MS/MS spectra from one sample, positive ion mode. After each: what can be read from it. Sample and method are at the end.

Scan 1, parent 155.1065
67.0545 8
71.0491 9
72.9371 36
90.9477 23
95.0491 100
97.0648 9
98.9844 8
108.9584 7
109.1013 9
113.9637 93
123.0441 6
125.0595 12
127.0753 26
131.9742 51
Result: C9H15O2+; most likely C9H14O2 as [M+H]+. No structure assigned. Much of the strong signal is not assigned to this ion. Observed at 704 s.

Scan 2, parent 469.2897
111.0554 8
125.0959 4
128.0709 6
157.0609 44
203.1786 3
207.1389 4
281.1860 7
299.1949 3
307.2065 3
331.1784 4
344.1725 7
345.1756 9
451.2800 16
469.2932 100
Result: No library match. No confident formula. Precursor loses H2O to 451.2800. By mass alone: 157.0609 C6H9N2O3+, 128.0709 C6H10NO2+, 111.0554 C5H7N2O+. Observed at 704 s.

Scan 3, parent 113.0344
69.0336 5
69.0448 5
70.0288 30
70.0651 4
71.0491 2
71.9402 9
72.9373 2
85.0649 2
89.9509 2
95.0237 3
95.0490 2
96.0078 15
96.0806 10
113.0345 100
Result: Tentatively Uracil, O=c1cc[nH]c(=O)[nH]1 (C4H4N2O2, [M+H]+). Observed at 706 s.
Candidates for C4H4N2O2 [M+H]+, with the chance of each: 63% Uracil, O=c1cc[nH]c(=O)[nH]1 | 37% not listed

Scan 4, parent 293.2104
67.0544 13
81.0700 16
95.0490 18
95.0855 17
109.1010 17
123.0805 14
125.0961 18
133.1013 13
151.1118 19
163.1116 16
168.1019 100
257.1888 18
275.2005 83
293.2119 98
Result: Ion formula C18H29O3+; adduct and structure open. Likely class: Fatty Acyls. Observed at 707 s.

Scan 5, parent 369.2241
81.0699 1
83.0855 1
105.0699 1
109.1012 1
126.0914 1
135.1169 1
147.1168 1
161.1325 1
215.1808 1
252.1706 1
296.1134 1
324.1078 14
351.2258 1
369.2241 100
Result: Ion formula probably C18H34NaO6+. This spectrum alone may not be enough to confirm it. Observed at 707 s.

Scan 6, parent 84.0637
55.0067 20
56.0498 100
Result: C4H7N2+; most likely C4H6N2 as [M+H]+. No structure assigned. What was isolated is the M+1 isotope of that ion. Observed at 709 s.

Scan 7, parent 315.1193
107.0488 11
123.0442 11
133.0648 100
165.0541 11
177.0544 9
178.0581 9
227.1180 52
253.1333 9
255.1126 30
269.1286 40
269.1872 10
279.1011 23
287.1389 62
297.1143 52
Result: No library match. No confident formula. By mass alone: 123.0442 C7H7O2+, 107.0488 C7H7O+. Observed at 712 s.

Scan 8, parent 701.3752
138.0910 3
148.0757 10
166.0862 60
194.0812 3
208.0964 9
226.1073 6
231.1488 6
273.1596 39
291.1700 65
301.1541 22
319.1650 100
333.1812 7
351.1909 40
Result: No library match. Formula candidates: C36H53N4O10+ 0.16. Observed at 712 s.

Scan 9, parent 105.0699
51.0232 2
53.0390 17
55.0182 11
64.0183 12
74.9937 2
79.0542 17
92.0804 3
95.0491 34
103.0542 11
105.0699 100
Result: Ion formula C8H9+; adduct and structure open. Observed at 712 s.

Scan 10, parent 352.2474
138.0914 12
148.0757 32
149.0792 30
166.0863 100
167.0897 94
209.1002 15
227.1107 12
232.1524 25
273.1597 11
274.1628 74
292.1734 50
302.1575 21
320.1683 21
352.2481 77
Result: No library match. No confident formula. By mass alone: 138.0914 C8H12NO+. Observed at 712 s.

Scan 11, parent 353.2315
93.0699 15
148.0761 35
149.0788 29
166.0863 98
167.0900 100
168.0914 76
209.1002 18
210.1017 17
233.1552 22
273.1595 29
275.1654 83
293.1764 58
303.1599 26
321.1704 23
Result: Ion formula probably C20H33O5+. This spectrum alone may not be enough to confirm it. Observed at 713 s.

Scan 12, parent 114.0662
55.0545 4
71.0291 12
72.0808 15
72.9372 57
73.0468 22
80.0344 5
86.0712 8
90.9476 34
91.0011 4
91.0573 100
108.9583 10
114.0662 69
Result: Ion formula probably C4H8N3O+. This spectrum alone may not be enough to confirm it. Much of the strong signal is not assigned to this ion. Observed at 713 s.

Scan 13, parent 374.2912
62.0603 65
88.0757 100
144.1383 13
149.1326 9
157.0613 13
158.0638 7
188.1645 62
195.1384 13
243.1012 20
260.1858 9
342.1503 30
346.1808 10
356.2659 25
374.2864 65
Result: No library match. Formula candidates: C20H40NO5+ 0.24. By mass alone: 144.1383 C8H18NO+, 88.0757 C4H10NO+, 62.0603 C2H8NO+. Observed at 714 s.

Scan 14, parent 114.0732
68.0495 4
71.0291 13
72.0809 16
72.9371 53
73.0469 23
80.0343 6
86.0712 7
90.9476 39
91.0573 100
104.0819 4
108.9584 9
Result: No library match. No confident formula. Observed at 714 s.

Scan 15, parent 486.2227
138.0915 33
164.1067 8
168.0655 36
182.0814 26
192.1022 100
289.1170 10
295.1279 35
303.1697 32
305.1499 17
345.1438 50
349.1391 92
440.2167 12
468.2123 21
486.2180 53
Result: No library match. Formula candidates: C21H38NNaO8P+ 0.38. Precursor loses H2O to 468.2123, CH2O2 to 440.2167. By mass alone: 168.0655 C8H10NO3+, 164.1067 C10H14NO+, 138.0915 C8H12NO+. Observed at 715 s.

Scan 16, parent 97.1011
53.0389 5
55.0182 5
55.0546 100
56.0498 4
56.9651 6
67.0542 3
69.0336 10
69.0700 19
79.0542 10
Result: Ion formula C7H13+; adduct and structure open. A better scan would help confirm this. Observed at 716 s.

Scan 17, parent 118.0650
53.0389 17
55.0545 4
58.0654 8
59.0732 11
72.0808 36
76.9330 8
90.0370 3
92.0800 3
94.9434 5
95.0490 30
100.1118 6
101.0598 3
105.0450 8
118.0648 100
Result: Ion formula C8H8N+; adduct and structure open. Observed at 716 s.

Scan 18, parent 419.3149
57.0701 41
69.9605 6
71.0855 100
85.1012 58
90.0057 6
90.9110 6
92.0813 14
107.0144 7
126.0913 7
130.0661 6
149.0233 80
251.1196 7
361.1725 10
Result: C26H43O4+; most likely C26H42O4 as [M+H]+. No structure assigned. Likely class: Benzene and substituted derivatives. Observed at 718 s.
Candidates for C26H42O4 [M+H]+, with the chance of each: 30% Diisononyl phthalate, CC(C)CCCCCCOC(=O)c1ccccc1C(=O)OCCCCCCC(C)C | 5% Bis(3,5,5-trimethylhexyl) phthalate, CC(CCOC(=O)c1ccccc1C(=O)OCCC(C)CC(C)(C)C)CC(C)(C)C | 3% bis(2,4-dimethylheptyl) benzene-1,2-dicarboxylate, CCCC(C)CC(C)COC(=O)c1ccccc1C(=O)OCC(C)CC(C)CCC | 62% not listed

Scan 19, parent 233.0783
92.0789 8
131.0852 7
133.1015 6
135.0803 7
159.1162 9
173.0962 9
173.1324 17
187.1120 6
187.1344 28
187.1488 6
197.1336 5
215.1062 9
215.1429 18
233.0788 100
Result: Ion formula probably C11H14NaO4+. A better scan would help confirm this. Observed at 719 s.

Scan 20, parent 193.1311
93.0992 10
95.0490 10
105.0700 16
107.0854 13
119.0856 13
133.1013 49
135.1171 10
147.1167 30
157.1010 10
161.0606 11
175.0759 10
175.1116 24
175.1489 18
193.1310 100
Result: Ion formula C9H18N2NaO+; adduct and structure open. This ion alone may not settle the call. Observed at 719 s.

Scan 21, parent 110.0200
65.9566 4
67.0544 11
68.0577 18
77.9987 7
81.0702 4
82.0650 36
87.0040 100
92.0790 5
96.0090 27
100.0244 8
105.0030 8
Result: Probably not a sample metabolite as such: magnesium adduct ion, MgC2H4N3O+. A better scan would help confirm this. Observed at 719 s.

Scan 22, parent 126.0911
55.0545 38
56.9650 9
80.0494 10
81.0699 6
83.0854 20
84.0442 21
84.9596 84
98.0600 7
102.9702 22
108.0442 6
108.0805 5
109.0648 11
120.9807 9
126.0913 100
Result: Ion formula C7H12NO+; adduct and structure open. Observed at 720 s.

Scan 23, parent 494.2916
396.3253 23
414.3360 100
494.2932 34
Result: C27H44NO5S+; most likely C27H43NO5S as [M+H]+. No structure assigned. Observed at 723 s.
Candidates for C27H43NO5S [M+H]+, with the chance of each: 10% CC1CCC2C(C)C3CCC4C(CC5C4CC(=O)C4CC(OS(=O)(=O)O)CCC45C)C3CN2C1 (in silico) | 3% CC1CCC2C(C)C3CCC4C(CC5C4CC(OS(=O)(=O)O)C4CC(=O)CCC45C)C3CN2C1 (in silico) | 87% not listed

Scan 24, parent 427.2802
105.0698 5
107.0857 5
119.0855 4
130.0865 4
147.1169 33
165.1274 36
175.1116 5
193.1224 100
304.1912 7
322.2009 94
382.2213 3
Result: C22H39N2O6+; most likely C22H35NO6 as [M+NH4]+. No structure assigned. Observed at 724 s.

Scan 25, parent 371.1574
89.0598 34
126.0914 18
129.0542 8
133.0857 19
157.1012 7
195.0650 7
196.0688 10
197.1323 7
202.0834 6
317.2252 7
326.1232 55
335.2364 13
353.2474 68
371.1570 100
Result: C18H24N2NaO5+; most likely C18H24N2O5 as [M+Na]+. No structure assigned. This ion alone may not settle the call. Observed at 724 s.

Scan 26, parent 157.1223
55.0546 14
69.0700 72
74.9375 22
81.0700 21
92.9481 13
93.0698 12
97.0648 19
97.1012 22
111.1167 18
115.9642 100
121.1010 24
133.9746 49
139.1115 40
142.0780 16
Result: Ion formula C9H17O2+; adduct and structure open. Likely class: Lactones. Observed at 724 s.
Candidates for C9H16O2 [M+H]+, with the chance of each: 35% Delta-nonalactone, CCCCC1CCCC(=O)O1 | 9% -Nonanolactone, CCCCCC1CCC(=O)O1 | 8% 3-Methyl-4-octanolide, CCCCC1OC(=O)CC1C | 4% 4-hexyloxetan-2-one, CCCCCCC1CC(=O)O1 | 44% not listed

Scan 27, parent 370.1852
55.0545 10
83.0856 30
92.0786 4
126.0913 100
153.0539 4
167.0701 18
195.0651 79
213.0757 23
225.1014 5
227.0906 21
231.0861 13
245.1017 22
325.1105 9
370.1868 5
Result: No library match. Formula candidates: C18H28NO7+ 0.76. By mass alone: 126.0913 C7H12NO+, 83.0856 C6H11+, 55.0545 C4H7+. Observed at 724 s.

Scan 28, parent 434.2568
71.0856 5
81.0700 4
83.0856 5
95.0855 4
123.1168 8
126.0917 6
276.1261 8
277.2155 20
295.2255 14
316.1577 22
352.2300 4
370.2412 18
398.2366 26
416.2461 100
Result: C21H40NO6S+; most likely C21H39NO6S as [M+H]+. No structure assigned. Observed at 725 s.

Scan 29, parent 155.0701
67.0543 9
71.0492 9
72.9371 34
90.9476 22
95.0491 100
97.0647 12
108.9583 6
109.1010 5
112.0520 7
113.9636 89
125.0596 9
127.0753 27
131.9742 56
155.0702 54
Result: Ion formula C8H11O3+; adduct and structure open. Observed at 725 s.

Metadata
Organism: Homo sapiens
This injection: treatment: vegan diet; material: stool; method: LC-MS/MS positive, data-dependent MS2 setting IE1; extract: wet
Study: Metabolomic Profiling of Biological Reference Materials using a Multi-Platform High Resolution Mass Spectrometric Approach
Keywords: Metabolomics, Biofluid
